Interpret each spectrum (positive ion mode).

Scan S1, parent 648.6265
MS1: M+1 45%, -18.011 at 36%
strong (>30%): 55.0548 [C4H7+] 67.0421 67.0546 [C5H7+] 81.0576 82.0654 [C5H8N+] 262.2556 264.2690 [C18H34N+] 630.6238
medium (5-30%): 56.0499 [C3H6N+] 91.0547 [C7H7+]
ID: Probably Cer 42:2;O2, C42H81NO3, as [M+H]+. RT = 1.0 min Collision energy 53.

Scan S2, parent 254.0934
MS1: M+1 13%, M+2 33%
strong (>30%): 67.0546 [C5H7+] 111.0445 [C6H7O2+] 115.0546 [C9H7+] 125.0157 [C7H6Cl+] 138.9951 [C7H4ClO+] 139.0063 141.0703 [C11H9+] 142.0782 [C11H10+•] 177.0471 [C11H10Cl+] 254.0949 [C13H17ClNO2+ precursor]
ID: Likely formula C13H16ClNO2 ([M+H]+, ion C13H17ClNO2+). RT = 1.0 min Collision energy 53.
Ranked candidates for C13H16ClNO2 [M+H]+: 0.35 Cyclohexanone, 2-(2-chlorophenyl)-6-hydroxy-2-(methylamino), CNC1(c2ccccc2Cl)CCCC(O)C1=O; 0.12 CNC1(c2ccccc2Cl)CCC(O)CC1=O; 0.53 not listed

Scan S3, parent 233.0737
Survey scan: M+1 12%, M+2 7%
strong (>30%): 91.0545 [C7H7+] 102.0012 [C3H4NOS+] 120.0812 [C8H10N+] 233.0748 [C12H13N2OS+ precursor]
medium (5-30%): 79.0545 [C6H7+] 103.0545 [C8H7+] 145.0765 [C9H9N2+] 147.0922 [C9H11N2+] 191.1185 219.1135
ID: Best ion formula, uncertain: C12H13N2OS+. This ion alone may not settle the call. RT = 1.0 min Collision energy 53.

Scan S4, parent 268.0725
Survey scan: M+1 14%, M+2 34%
strong (>30%): 58.0292 [C2H4NO+] 115.0546 [C9H7+] 128.0622 [C10H8+•] 141.0704 [C11H9+] 142.0778 [C11H10+•] 152.0268 [C8H7ClN+] 168.1022 [C9H14NO2+] 222.0682 [C12H13ClNO+] 250.0637 [C13H13ClNO2+] 268.0747 [C13H15ClNO3+ precursor]
ID: Best ion formula, uncertain: C13H15ClNO3+. This scan alone may not settle the call. RT = 1.0 min Collision energy 53.

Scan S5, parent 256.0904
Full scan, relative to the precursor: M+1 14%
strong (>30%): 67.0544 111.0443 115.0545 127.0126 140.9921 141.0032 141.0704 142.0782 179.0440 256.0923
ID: Best ion formula, uncertain: C13H17ClNO2+. What was isolated is the M+2 isotope of that ion. RT = 1.0 min Collision energy 53.

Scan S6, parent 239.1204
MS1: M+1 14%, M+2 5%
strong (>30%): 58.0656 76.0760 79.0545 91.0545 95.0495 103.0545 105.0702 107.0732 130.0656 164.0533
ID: Formula candidates: C12H19N2OS+ (96% of fragment height). Top candidate: [M+H]+ of C12H18N2OS. Assuming C12H19N2OS+: fragments: 164.0533 C9H10NS+, 130.0656 C9H8N+, 105.0702 C8H9+, 103.0545 C8H7+, 95.0495 C6H7O+, 91.0545 C7H7+, 79.0545 C6H7+, 76.0760 C3H10NO+, 58.0656 C3H8N+. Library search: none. RT = 1.0 min Collision energy 53.

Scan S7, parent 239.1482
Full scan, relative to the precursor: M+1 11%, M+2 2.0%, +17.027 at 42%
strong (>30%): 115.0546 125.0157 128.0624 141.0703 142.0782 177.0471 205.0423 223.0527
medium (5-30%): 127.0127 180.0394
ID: The ion is C10H23O6+. This scan alone may not settle the call. Much of the strong signal is not assigned to this ion. RT = 1.1 min Collision energy 53.

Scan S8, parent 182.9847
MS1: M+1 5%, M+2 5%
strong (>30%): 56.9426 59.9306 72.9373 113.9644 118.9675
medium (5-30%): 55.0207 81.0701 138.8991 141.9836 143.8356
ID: Likely inorganic or metal-containing ion. RT = 1.1 min Collision energy 53.

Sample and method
Sample origin: Rattus norvegicus
Mass spectrometer: Thermo Q Exactive Orbitrap
Study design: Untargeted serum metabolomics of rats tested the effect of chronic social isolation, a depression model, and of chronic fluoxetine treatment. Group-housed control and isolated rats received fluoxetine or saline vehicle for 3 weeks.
This injection: health: control (group housed); treatment: vehicle (saline); material: serum; time: 3 weeks treatment; chromatography: HILIC; SeQuant ZIC-HILIC (150 x 2.1mm,5um)
Study: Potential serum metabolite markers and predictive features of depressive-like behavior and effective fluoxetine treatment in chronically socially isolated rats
